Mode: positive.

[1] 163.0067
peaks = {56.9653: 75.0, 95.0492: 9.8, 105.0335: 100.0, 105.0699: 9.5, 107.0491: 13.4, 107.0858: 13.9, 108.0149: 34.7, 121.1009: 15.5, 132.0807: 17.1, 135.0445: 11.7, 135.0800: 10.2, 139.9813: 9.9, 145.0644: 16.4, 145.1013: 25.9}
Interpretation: No confident formula. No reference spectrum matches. Eluted at 165 s.

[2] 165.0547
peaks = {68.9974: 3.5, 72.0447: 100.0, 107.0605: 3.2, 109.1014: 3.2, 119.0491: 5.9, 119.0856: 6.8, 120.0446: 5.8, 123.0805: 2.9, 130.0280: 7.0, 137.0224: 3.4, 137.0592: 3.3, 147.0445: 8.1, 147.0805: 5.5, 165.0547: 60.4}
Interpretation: Composition C9H9O3+; not identified further. This scan alone may not settle the call. Some main peaks are unassigned, so the spectrum may be mixed. Eluted at 158 s.

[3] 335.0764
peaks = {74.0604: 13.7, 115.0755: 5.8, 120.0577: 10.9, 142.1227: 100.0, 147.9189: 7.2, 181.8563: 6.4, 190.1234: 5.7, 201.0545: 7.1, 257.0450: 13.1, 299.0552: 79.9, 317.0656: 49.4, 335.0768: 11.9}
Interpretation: Ion formula probably C16H15O8+. Eluted at 167 s.
Peaks: 120.0577 C8H8O+•; 201.0545 C12H9O3+; 257.0450 C14H9O5+; 299.0552 C16H11O6+; 317.0656 C16H13O7+; 335.0768 C16H15O8+ precursor

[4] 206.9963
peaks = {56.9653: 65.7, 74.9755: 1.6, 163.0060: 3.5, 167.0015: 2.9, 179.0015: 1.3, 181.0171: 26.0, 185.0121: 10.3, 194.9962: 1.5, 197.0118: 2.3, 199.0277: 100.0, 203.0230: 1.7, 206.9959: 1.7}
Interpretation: Probably not a sample metabolite as such: calcium adduct ion, CaC8H7O4+. Eluted at 164 s.

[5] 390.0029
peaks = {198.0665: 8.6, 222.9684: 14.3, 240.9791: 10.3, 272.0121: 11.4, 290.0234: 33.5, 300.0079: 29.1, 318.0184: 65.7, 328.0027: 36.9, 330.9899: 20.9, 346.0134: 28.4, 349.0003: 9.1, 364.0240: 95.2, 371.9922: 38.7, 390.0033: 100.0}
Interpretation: Precursor loses H2O to 371.9922, CO2 to 346.0134. No confident formula. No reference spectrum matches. Eluted at 163 s.

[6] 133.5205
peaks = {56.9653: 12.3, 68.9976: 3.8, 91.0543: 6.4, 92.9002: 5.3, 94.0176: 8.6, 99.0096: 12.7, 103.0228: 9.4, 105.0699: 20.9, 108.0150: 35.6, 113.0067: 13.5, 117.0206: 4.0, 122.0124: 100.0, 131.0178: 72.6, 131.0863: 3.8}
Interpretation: No confident formula. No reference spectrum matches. Eluted at 167 s.

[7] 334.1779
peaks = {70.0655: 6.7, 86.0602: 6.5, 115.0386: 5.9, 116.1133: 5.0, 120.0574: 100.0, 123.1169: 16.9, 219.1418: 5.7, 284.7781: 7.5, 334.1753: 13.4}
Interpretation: Likely formula C16H28ClNO4 ([M+H]+, ion C16H29ClNO4+). Eluted at 167 s.
Peaks: 70.0655 C4H8N+; 86.0602 C4H8NO+; 115.0386 C5H7O3+; 120.0574 C5H11ClN+; 123.1169 C9H15+; 334.1753 C16H29ClNO4+ precursor
Candidates for C16H28ClNO4 [M+H]+, with the chance of each: CC1(C)CC(OC(=O)CCCC(=O)O)CC(C)(C)N1CCCl (in silico) (14%); none of these (86%)

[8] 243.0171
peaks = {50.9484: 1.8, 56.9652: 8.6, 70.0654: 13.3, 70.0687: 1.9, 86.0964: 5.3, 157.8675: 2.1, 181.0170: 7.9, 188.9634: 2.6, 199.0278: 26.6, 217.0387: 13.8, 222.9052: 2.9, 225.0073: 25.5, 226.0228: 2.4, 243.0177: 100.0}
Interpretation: Precursor loses H2O to 225.0073, CO2 to 199.0278. No confident formula. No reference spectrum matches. Eluted at 165 s.

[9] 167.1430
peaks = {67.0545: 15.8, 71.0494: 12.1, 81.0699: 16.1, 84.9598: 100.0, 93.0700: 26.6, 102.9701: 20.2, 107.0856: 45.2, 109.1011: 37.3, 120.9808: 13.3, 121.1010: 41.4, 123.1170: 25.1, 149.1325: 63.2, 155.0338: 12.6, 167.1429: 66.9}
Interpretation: Composition C11H19O+; not identified further. Eluted at 183 s.
Peaks: 67.0545 C5H7+; 71.0494 C4H7O+; 81.0699 C6H9+; 93.0700 C7H9+; 107.0856 C8H11+; 109.1011 C8H13+; 121.1010 C9H13+; 123.1170 C9H15+; 149.1325 C11H17+; 167.1429 C11H19O+ precursor

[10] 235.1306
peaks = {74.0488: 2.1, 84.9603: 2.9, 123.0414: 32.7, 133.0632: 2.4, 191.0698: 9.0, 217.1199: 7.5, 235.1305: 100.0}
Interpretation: Ion formula probably C12H20NaO3+. Another ion of the same compound would help confirm this. Eluted at 191 s.
Peaks: 123.0414 C5H8NaO2+; 133.0632 C7H10NaO+; 217.1199 C12H18NaO2+; 235.1305 C12H20NaO3+ precursor

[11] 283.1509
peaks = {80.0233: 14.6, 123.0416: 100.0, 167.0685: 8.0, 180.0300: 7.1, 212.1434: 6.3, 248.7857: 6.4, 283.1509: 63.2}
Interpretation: Ion formula probably C13H24NaO5+. This scan alone may not settle the call. Eluted at 173 s.
Peaks: 123.0416 C5H8NaO2+; 167.0685 C7H12NaO3+; 283.1509 C13H24NaO5+ precursor

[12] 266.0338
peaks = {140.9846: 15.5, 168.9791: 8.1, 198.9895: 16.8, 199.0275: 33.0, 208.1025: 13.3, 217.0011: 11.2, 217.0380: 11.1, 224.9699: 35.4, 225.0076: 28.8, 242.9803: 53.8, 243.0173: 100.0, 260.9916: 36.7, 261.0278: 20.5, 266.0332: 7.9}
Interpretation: Likely metal adduct ion. Eluted at 161 s.

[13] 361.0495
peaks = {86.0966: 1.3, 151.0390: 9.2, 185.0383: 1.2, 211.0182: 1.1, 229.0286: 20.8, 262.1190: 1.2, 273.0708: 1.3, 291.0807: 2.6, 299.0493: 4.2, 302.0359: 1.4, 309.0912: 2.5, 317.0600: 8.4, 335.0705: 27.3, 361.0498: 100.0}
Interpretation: Likely metal adduct ion. Eluted at 163 s.

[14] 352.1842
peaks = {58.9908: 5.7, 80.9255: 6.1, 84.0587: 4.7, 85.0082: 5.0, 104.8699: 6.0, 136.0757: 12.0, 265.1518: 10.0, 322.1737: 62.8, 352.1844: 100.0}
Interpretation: Ion formula probably C15H27N3NaO5+. Eluted at 150 s.
Peaks: 136.0757 C8H10NO+; 265.1518 C12H22N2NaO3+; 322.1737 C14H25N3NaO4+; 352.1844 C15H27N3NaO5+ precursor

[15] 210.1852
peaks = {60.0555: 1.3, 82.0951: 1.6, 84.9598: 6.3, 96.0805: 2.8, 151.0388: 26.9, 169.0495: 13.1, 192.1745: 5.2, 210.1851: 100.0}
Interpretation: Ion formula probably C13H24NO+. Another ion of the same compound would help confirm this. Eluted at 159 s.

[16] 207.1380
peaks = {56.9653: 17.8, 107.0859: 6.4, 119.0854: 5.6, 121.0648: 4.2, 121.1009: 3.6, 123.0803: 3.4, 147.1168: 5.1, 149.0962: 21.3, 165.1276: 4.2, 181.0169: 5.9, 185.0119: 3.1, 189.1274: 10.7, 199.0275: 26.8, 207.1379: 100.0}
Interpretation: Composition C13H19O2+; not identified further. Eluted at 190 s.
Peaks: 107.0859 C8H11+; 119.0854 C9H11+; 121.0648 C8H9O+; 121.1009 C9H13+; 123.0803 C8H11O+; 147.1168 C11H15+; 149.0962 C10H13O+; 165.1276 C11H17O+; 189.1274 C13H17O+; 207.1379 C13H19O2+ precursor

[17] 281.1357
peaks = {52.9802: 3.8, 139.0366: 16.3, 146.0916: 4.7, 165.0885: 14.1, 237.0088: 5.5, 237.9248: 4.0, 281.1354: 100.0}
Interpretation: Ion formula probably C13H22NaO5+. This scan alone may not settle the call. Eluted at 170 s.
Peaks: 139.0366 C5H8NaO3+; 165.0885 C8H14NaO2+; 281.1354 C13H22NaO5+ precursor

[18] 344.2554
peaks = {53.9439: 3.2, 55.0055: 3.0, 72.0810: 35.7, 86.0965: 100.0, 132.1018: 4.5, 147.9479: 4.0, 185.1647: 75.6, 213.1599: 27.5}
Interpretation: Tentatively Val-Leu-Ile, CCC(C)C(NC(=O)C(CC(C)C)NC(=O)C(N)C(C)C)C(=O)O or a related isomer (C17H33N3O4, [M+H]+). Likely class: Polypeptides. Eluted at 173 s.
Peaks: 72.0810 C4H10N+; 86.0965 C5H12N+; 132.1018 C6H14NO2+; 185.1647 C10H21N2O+; 213.1599 C11H21N2O2+
Candidates for C17H33N3O4 [M+H]+, with the chance of each: Val-Ile-Ile, CCC(C)C(NC(=O)C(NC(=O)C(N)C(C)C)C(C)CC)C(=O)O (6%); Val-Ile-Leu, CCC(C)C(NC(=O)C(N)C(C)C)C(=O)NC(CC(C)C)C(=O)O (4%); Val-Leu-Ile, CCC(C)C(NC(=O)C(CC(C)C)NC(=O)C(N)C(C)C)C(=O)O (3%); none of these (87%)

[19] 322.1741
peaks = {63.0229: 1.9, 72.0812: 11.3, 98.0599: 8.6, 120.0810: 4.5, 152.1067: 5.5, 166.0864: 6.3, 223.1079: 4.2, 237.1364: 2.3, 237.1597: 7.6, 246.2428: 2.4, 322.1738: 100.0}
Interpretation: Likely formula C14H25N3O4 ([M+Na]+, ion C14H25N3NaO4+). Another ion of the same compound would help confirm this. Eluted at 150 s.
Peaks: 63.0229 C5H3+; 72.0812 C4H10N+; 98.0599 C5H8NO+; 120.0810 C8H10N+; 152.1067 C9H14NO+; 166.0864 C9H12NO2+; 223.1079 C11H15N2O3+; 237.1597 C13H21N2O2+; 322.1738 C14H25N3NaO4+ precursor

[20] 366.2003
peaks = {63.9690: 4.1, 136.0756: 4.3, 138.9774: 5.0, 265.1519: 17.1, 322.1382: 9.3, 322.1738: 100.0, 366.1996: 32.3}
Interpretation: Likely formula C16H29N3O5 ([M+Na]+, ion C16H29N3NaO5+). This scan alone may not settle the call. Eluted at 156 s.
Peaks: 136.0756 C8H10NO+; 265.1519 C12H22N2NaO3+; 322.1738 C14H25N3NaO4+; 366.1996 C16H29N3NaO5+ precursor

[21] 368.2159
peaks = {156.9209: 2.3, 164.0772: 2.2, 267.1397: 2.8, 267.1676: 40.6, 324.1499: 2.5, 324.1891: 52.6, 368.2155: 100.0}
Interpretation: Composition C16H31N3NaO5+; not identified further. This scan alone may not settle the call. Eluted at 176 s.
Peaks: 267.1676 C12H24N2NaO3+; 324.1891 C14H27N3NaO4+; 368.2155 C16H31N3NaO5+ precursor
Candidates for C16H31N3O5 [M+Na]+, with the chance of each: Thr-Ile-Ile, CCC(C)C(NC(=O)C(NC(=O)C(N)C(C)O)C(C)CC)C(=O)O (10%); Thr-Leu-Leu, CC(C)CC(NC(=O)C(CC(C)C)NC(=O)C(N)C(C)O)C(=O)O (6%); none of these (84%)

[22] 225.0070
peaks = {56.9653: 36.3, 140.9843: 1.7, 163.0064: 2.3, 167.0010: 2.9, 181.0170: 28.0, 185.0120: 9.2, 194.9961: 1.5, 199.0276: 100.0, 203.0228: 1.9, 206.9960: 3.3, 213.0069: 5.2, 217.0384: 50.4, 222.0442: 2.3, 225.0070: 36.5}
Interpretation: Probably not a sample metabolite as such: calcium adduct ion, CaC8H9O5+. Eluted at 161 s.

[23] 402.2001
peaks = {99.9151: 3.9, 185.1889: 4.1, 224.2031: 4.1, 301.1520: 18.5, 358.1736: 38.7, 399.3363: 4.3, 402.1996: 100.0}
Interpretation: Ion formula probably C19H29N3NaO5+. Eluted at 188 s.
Peaks: 301.1520 C15H22N2NaO3+; 358.1736 C17H25N3NaO4+; 402.1996 C19H29N3NaO5+ precursor
Candidates for C19H29N3O5 [M+Na]+, with the chance of each: COC(=O)C(NC(=O)C(Cc1ccccc1)NC(=O)C(N)C(C)O)C(C)C (in silico) (4%); Thr-Phe-Leu, CC(C)CC(NC(=O)C(Cc1ccccc1)NC(=O)C(N)C(C)O)C(=O)O (3%); COC(=O)C(Cc1ccccc1)NC(=O)C(NC(=O)C(N)C(C)O)C(C)C (in silico) (3%); none of these (90%)

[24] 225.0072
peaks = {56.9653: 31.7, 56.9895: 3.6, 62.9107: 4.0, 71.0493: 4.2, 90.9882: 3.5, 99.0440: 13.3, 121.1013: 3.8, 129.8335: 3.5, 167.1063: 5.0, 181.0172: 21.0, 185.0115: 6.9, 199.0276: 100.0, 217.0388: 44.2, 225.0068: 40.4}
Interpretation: Probably not a sample metabolite as such: calcium adduct ion, CaC8H9O5+. Eluted at 185 s.

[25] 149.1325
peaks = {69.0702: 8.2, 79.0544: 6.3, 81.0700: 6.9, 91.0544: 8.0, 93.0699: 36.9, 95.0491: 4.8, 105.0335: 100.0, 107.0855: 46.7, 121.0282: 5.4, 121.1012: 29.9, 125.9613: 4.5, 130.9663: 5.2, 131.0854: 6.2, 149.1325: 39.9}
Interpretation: Composition C11H17+; not identified further. Eluted at 184 s.
Peaks: 69.0702 C5H9+; 79.0544 C6H7+; 81.0700 C6H9+; 91.0544 C7H7+; 93.0699 C7H9+; 107.0855 C8H11+; 121.1012 C9H13+; 149.1325 C11H17+ precursor

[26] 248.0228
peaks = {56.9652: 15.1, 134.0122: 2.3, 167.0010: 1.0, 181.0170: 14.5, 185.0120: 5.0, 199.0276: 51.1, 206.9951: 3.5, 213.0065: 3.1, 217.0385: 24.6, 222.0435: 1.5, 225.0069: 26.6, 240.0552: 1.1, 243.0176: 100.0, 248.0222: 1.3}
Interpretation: Likely metal adduct ion. Eluted at 162 s.

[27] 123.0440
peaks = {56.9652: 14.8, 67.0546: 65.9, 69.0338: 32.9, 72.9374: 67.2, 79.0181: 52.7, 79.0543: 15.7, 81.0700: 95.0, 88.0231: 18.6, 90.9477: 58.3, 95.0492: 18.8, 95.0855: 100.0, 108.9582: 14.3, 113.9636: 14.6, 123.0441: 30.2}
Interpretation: Composition C7H7O2+; not identified further. Eluted at 183 s.

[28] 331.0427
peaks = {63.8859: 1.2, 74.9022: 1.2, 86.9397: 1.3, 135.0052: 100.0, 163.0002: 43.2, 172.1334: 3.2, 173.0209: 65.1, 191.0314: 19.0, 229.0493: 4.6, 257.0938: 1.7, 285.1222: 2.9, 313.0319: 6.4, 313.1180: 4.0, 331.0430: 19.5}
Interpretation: Formula candidates: C14H12NaO8+ 0.67. The first would be C14H12O8 as [M+Na]+. Under C14H12NaO8+: fragments: 313.0319 C14H10NaO7+, 229.0493 C13H9O4+, 191.0314 C8H8NaO4+, 173.0209 C8H6NaO3+, 163.0002 C6H4NaO4+, 135.0052 C5H4NaO3+. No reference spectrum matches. Eluted at 192 s.

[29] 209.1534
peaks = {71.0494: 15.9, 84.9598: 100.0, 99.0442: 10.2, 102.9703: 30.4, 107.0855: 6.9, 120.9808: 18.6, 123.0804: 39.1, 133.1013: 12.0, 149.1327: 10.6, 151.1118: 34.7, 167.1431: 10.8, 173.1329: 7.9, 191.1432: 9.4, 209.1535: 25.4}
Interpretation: Likely formula C13H20O2 ([M+H]+, ion C13H21O2+). Eluted at 168 s.

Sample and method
Source given for the study: environmental samples
Mass spectrometer: Q Exactive
Sample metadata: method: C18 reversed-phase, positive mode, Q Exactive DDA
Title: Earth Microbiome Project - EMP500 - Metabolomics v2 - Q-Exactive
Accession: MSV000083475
